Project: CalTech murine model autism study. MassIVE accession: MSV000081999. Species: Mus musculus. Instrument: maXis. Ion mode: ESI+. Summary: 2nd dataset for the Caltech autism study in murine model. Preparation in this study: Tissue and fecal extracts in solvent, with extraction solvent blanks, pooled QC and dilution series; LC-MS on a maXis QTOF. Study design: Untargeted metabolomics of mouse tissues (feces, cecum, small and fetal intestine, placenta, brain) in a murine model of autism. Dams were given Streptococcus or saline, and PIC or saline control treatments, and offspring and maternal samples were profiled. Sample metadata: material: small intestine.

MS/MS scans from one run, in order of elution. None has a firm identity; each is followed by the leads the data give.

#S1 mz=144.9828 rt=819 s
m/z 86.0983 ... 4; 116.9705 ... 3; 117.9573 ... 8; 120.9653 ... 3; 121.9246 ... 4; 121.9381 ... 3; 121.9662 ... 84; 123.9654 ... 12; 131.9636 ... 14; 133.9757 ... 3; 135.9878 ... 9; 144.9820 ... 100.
Likely inorganic or metal-containing ion.

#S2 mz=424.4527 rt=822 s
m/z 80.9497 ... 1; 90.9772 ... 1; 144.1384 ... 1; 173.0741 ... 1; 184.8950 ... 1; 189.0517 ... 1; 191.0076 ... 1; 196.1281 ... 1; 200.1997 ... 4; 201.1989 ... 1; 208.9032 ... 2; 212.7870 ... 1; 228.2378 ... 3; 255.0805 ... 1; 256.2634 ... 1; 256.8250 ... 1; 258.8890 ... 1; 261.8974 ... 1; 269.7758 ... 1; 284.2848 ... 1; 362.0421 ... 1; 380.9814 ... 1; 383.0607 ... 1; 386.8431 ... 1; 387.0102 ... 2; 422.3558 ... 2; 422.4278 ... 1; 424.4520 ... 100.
Tentative composition C28H58NO+. This scan alone may not settle the call.

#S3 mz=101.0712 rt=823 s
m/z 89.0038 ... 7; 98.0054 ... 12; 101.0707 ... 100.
Tentative composition C4H9N2O+. This scan alone may not settle the call.

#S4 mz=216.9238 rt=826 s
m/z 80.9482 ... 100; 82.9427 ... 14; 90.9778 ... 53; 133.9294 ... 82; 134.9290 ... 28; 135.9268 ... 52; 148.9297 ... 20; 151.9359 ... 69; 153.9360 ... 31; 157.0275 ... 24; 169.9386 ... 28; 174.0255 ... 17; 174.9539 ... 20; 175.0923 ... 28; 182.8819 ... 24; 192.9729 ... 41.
Likely inorganic or metal-containing ion.

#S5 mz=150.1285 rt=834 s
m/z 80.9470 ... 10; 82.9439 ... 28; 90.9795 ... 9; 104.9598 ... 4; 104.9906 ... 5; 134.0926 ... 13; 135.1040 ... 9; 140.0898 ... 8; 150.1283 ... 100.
Ion formula C10H16N+; adduct and structure open. This scan alone may not settle the call.

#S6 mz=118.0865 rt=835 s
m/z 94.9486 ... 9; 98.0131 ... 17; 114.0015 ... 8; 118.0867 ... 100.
Tentative composition C5H12NO2+.

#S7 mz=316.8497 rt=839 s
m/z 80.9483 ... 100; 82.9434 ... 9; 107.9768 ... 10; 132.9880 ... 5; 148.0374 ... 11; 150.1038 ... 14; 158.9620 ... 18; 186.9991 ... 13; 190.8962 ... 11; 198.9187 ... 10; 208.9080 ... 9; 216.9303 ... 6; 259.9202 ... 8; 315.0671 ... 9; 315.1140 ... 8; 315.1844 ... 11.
Likely inorganic or metal-containing ion. This scan alone may not settle the call.

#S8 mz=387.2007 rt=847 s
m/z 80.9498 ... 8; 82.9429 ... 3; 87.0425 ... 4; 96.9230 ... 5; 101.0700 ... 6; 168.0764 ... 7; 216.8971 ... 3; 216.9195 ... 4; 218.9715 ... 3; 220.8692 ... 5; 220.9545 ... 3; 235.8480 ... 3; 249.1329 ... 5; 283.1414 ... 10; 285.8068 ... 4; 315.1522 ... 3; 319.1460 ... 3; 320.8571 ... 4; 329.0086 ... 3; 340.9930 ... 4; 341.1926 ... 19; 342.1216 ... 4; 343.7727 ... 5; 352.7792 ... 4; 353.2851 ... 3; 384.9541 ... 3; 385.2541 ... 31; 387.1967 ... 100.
Mass differences fit CH2O2 to 341.1926.

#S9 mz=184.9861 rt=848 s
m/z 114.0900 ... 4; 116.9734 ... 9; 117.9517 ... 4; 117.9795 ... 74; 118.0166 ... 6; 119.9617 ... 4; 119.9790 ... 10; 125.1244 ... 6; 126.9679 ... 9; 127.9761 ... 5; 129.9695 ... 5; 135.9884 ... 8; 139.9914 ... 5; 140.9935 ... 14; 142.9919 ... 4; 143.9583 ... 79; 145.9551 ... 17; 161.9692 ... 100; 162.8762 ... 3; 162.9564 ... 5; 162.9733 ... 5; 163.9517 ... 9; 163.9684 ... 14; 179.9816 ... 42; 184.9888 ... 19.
Likely inorganic or metal-containing ion.

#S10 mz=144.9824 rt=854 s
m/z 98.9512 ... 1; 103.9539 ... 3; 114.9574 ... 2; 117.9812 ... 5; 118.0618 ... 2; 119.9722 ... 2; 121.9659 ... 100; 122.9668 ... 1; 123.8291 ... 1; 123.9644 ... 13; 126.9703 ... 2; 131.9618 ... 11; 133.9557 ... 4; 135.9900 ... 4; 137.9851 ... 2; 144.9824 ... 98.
Likely inorganic or metal-containing ion.

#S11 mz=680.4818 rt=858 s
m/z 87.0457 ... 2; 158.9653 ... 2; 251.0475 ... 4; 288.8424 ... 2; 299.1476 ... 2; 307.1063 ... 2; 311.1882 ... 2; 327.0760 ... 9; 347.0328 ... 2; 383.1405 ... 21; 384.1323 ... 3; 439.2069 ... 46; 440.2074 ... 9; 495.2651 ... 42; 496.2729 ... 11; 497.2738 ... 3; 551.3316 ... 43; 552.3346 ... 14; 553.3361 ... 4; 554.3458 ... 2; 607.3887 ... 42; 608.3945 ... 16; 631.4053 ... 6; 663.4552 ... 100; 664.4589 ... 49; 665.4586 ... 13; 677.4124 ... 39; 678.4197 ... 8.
Mass differences fit NH3 to 663.4552. [M+NH4]+ of C42H63O4P; probably Tris(2,4-di-tert-butylphenyl)phosphate, CC(C)(C)c1ccc(OP(=O)(Oc2ccc(C(C)(C)C)cc2C(C)(C)C)Oc2ccc(C(C)(C)C)cc2C(C)(C)C)c(C(C)(C)C)c1 or a near isomer. Likely class: Organic phosphoric acids and derivatives.
Candidates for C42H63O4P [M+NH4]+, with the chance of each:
  0.39 Tris(2,4-di-tert-butylphenyl)phosphate, CC(C)(C)c1ccc(OP(=O)(Oc2ccc(C(C)(C)C)cc2C(C)(C)C)Oc2ccc(C(C)(C)C)cc2C(C)(C)C)c(C(C)(C)C)c1
  0.61 not listed

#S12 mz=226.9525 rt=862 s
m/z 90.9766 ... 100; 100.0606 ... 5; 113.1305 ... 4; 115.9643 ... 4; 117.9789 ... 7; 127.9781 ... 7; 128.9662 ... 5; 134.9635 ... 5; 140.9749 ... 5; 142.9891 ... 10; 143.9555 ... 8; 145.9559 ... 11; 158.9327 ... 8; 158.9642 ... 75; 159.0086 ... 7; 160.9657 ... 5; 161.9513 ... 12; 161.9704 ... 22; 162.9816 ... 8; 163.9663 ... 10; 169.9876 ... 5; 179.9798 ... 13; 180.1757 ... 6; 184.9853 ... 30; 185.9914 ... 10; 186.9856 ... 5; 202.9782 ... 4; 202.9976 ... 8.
Likely inorganic or metal-containing ion. This scan alone may not settle the call.

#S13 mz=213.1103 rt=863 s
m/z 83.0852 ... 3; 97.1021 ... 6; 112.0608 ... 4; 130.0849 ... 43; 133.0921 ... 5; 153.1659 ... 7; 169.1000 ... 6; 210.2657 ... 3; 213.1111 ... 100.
Unknown.

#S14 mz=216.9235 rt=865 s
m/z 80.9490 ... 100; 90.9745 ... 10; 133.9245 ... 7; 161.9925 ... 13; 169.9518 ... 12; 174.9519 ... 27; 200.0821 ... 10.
Probably not a sample metabolite as such: salt cluster ion, C2H2O4ClNa4+. This scan alone may not settle the call.

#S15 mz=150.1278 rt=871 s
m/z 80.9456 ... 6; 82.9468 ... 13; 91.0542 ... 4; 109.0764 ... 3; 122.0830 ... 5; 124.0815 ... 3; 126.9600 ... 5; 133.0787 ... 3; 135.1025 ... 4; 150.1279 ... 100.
Mass differences fit C3H9N to 91.0542. Ion formula C10H16N+; adduct and structure open. This scan alone may not settle the call.
